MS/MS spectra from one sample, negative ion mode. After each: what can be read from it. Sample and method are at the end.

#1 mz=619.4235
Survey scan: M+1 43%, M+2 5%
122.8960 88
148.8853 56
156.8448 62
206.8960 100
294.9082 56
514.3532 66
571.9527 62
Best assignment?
Composition C36H59O8-; not identified further. This scan alone may not settle the call. Some main peaks are unassigned, so the spectrum may be mixed. Eluted at 3.1 min. Collision energy 20.

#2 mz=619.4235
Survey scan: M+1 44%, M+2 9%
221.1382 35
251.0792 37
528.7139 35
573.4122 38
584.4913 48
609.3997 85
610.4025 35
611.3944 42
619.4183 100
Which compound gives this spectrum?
Composition C36H59O8-; not identified further. This scan alone may not settle the call. Some main peaks are unassigned, so the spectrum may be mixed. Eluted at 3.3 min. Collision energy 20.

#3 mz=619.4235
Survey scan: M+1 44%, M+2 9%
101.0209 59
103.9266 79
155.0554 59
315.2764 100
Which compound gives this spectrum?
Composition C36H59O8-; not identified further. This scan alone may not settle the call. Some main peaks are unassigned, so the spectrum may be mixed. Eluted at 3.3 min. Collision energy 20.

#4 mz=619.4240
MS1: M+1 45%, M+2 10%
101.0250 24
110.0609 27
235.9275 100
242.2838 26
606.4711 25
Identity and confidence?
Composition C36H59O8-; not identified further. This scan alone may not settle the call. Some main peaks are unassigned, so the spectrum may be mixed. Eluted at 3.3 min. Collision energy 20.

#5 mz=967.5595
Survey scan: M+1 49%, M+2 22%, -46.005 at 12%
119.0335 12
141.0226 8
245.0665 7 C10H13O7-
263.2029 85 C17H27O2-
277.2211 100
361.1124 9 C15H21O10-
379.1210 15 C22H19O6-
397.1270 23 C15H26O10P-
397.1584 13
398.1261 8
583.1753 11
628.2092 7
643.3505 12
657.3747 7
700.6253 11
921.5495 28 C50H82O13P- (CH2O2 lost)
922.6133 10
923.5319 7 C49H80O14P- (C2H4O lost)
What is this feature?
Ion formula probably C51H84O15P-. (p = 0.56). Eluted at 3.4 min. Collision energy 20.

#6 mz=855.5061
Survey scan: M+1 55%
152.9986 4
241.0123 12 C6H10O8P-
259.0305 2
277.2084 10
277.2233 12
279.2307 23
279.9101 4
315.0476 2 C9H16O10P-
316.0637 2
413.2066 3
414.2217 4 C28H30O3-•
415.1956 2 C20H31O9-
415.2317 11 C21H35O8-
416.2311 2
575.2724 3
577.2814 8 C27H46O11P-
595.2816 2
855.5038 100 C45H76O13P- precursor
What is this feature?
Composition C45H76O13P-; not identified further. (p = 0.99). Eluted at 3.4 min. Collision energy 20.

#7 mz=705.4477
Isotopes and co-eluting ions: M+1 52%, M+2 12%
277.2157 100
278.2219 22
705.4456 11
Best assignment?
Composition C40H66O8P-; not identified further. This scan alone may not settle the call. Eluted at 3.5 min. Collision energy 20.

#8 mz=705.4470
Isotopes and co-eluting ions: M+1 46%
277.2174 100 C18H29O2-
278.2243 29 C18H30O2-•
445.2399 12
705.4495 14 C40H66O8P- precursor
Which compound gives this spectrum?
Likely CCC=CCC=CCC=CCCCCCCCC(=O)OCC(COP(=O)(O)OC)OC(=O)CCCCCCCC=CCC=CCC=CCC or a close isomer (C40H67O8P, [M-H]-). (p = 0.74). Eluted at 3.5 min. Collision energy 20.
Possible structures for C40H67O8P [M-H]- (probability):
  CCC=CCC=CCC=CCCCCCCCC(=O)OCC(COP(=O)(O)OC)OC(=O)CCCCCCCC=CCC=CCC=CCC: 0.74
  CCC=CCC=CCC=CCC=CCCCCCCC(=O)OC(COC(=O)CCCCCCCC=CCC=CCCC)COP(=O)(O)OC: 0.04
  other: 0.22

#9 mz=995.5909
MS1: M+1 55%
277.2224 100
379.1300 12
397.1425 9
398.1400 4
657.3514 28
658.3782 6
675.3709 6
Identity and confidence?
Ion formula probably C53H88O15P-. Some main peaks are unassigned, so the spectrum may be mixed. Eluted at 3.5 min. Collision energy 20.

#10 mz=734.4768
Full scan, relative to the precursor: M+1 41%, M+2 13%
277.2166 100 C18H29O2-
278.2220 18
734.4778 25 C41H69NO8P- precursor
Best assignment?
Likely the lipid PE 36:6 (C41H70NO8P, [M-H]-). (p = 0.87). Eluted at 3.6 min. Collision energy 20.

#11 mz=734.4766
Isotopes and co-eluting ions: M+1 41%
277.2178 100 C18H29O2-
278.2231 19
734.4798 20 C41H69NO8P- precursor
Which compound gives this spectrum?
Likely the lipid PE 36:6 (C41H70NO8P, [M-H]-). (p = 0.87). Eluted at 3.7 min. Collision energy 20.

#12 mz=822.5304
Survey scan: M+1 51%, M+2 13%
277.2188 100 C18H29O2-
278.2204 22
762.5004 46
763.5097 24
764.5220 6 C43H75NO8P- (C2H2O2 lost)
Annotation?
Tentatively the lipid PC 36:6 (C44H76NO8P, [M+HCOO]-). (p = 0.61). Eluted at 3.7 min. Collision energy 20.

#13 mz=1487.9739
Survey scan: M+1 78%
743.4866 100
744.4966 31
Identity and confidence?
Composition C80H145O20P2-; not identified further. This ion alone may not settle the call. Some main peaks are unassigned, so the spectrum may be mixed. Eluted at 3.7 min. Collision energy 20.

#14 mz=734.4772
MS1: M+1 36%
277.2171 100 C18H29O2-
278.2131 15 C17H28NO2-
734.4791 16 C41H69NO8P- precursor
Best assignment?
Likely the lipid PE 36:6 (C41H70NO8P, [M-H]-). (p = 0.83). Eluted at 3.7 min. Collision energy 20.

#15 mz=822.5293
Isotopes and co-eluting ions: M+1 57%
168.0477 6
277.2164 100 C18H29O2-
278.2174 21
280.0374 6 C12H11NO5P-
502.2908 7
762.4832 21 C43H71O9P-•
762.5231 31 C44H75O8P-•
763.5046 32
763.5490 10
764.5250 9
What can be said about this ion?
Tentatively the lipid PC 36:6 (C44H76NO8P, [M+HCOO]-). This scan alone may not settle the call. (p = 0.69). Eluted at 3.7 min. Collision energy 20.

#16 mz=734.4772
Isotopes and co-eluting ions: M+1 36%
101.0246 38 C4H5O3-
140.0082 5
196.0468 6
225.2150 5
227.2216 5
252.2072 6
277.2189 100 C18H29O2-
278.2267 43
279.2220 5
437.0434 8
474.2591 5
734.4802 14 C41H69NO8P- precursor
Identity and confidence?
Likely the lipid PE 36:6 (C41H70NO8P, [M-H]-). (p = 0.83). Eluted at 3.7 min. Collision energy 20.

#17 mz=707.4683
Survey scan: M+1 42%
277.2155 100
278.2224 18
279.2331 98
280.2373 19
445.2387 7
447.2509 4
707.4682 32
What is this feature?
Composition C40H68O8P-; not identified further. This scan alone may not settle the call. Eluted at 3.7 min. Collision energy 20.

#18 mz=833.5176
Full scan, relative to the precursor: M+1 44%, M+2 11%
153.0026 4
223.0054 3
240.9907 3 C9H6O6P-
241.0115 14 C6H10O8P-
255.2357 33
256.2401 1
259.0202 2
277.2176 20 C18H29O2-
279.2336 20 C18H31O2-
391.2286 8 C26H31O3-
392.2304 2
483.6970 3
553.2870 6
554.2796 2
571.3037 1 C29H48O9P-
671.4639 3 C37H68O8P-
776.5356 2
833.5182 100 C43H78O13P- precursor
Annotation?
Composition C43H78O13P-; not identified further. Likely class: Glycerophospholipids. (p = 0.99). Eluted at 3.8 min. Collision energy 20.

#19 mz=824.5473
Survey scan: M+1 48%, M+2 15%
277.2159 88 C18H29O2-
278.2196 19
279.2292 100
280.2382 23
502.2965 4 C25H45NO7P-
764.5279 87 C43H75NO8P- (C2H4O2 lost)
765.5326 52 C43H76NO8P-•
766.4957 6
766.5371 9
824.5529 13 C45H79NO10P- precursor
Best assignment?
Composition C45H79NO10P-; not identified further. (p = 1.00). Eluted at 3.8 min. Collision energy 20.

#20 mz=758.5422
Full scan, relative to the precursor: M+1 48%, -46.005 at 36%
101.0273 14
119.0342 12 C4H7O4-
131.0313 4
149.0495 6
161.0430 4
161.0580 5
179.0576 6
225.2244 5
253.2199 7
271.2292 10 C16H31O3-
279.2467 7
312.2733 4
409.2291 5
532.4824 59
550.4731 10
551.4827 11 C38H63O2-
712.5361 100 C40H74NO9- (CH2O2 lost)
713.5365 36
Best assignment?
Composition C41H76NO11-; not identified further. This scan alone may not settle the call. (p = 0.97). Eluted at 3.8 min. Collision energy 20.

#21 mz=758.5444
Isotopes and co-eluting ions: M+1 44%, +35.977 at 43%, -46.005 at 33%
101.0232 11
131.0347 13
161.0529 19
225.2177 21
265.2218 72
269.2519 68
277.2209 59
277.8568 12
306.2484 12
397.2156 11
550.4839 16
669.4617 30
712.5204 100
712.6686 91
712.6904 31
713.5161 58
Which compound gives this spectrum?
Composition C41H76NO11-; not identified further. This scan alone may not settle the call. Some main peaks are unassigned, so the spectrum may be mixed. Eluted at 3.8 min. Collision energy 20.

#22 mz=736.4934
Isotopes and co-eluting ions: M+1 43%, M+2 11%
277.2180 100 C18H29O2-
278.2177 25
279.2312 100
280.2356 19
476.2708 5
736.4897 39 C41H71NO8P- precursor
Annotation?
Ion C41H71NO8P-, likely [M-H]- of C41H72NO8P; structure open. This scan alone may not settle the call. (p = 0.92). Eluted at 3.9 min. Collision energy 20.

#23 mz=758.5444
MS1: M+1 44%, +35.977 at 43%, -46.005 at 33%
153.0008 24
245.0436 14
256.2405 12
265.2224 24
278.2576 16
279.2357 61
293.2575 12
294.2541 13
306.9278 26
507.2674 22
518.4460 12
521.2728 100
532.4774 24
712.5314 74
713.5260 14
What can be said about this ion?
Composition C41H76NO11-; not identified further. This scan alone may not settle the call. Eluted at 3.9 min. Collision energy 20.

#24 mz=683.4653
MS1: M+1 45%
110.9835 4
255.2345 42 C16H31O2-
256.2379 6
277.2175 100 C18H29O2-
278.2225 24
279.2383 4
423.2624 5
683.4704 21 C38H68O8P- precursor
What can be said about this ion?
Ion C38H68O8P-, likely [M-H]- of C38H69O8P; structure open. This scan alone may not settle the call. (p = 0.91). Eluted at 3.9 min. Collision energy 20.
Possible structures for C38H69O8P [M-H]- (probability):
  CCC=CCC=CCC=CCCCCCCCC(=O)OC(COC(=O)CCCCCCCCCCCCCCC)COP(=O)(O)OC: 0.25
  CCC=CCC=CCC=CCCCCCCCC(=O)OCC(COP(=O)(O)OC)OC(=O)CCCCCCCCCCCCCCC (in silico): 0.04
  other: 0.71

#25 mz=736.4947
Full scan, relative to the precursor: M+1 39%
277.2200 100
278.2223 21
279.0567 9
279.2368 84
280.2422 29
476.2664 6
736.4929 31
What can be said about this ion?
Composition C41H71NO8P-; not identified further. This scan alone may not settle the call. Eluted at 3.9 min. Collision energy 20.

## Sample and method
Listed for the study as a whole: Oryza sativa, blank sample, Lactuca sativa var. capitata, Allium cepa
Instrument: Waters Xevo G2 Q-Tof
Sample: growth med: soil (promix and vermiculite); cultivar: Futohetima; organism: Luffa aegyptiaca; tissue: leaf, stem
Dataset: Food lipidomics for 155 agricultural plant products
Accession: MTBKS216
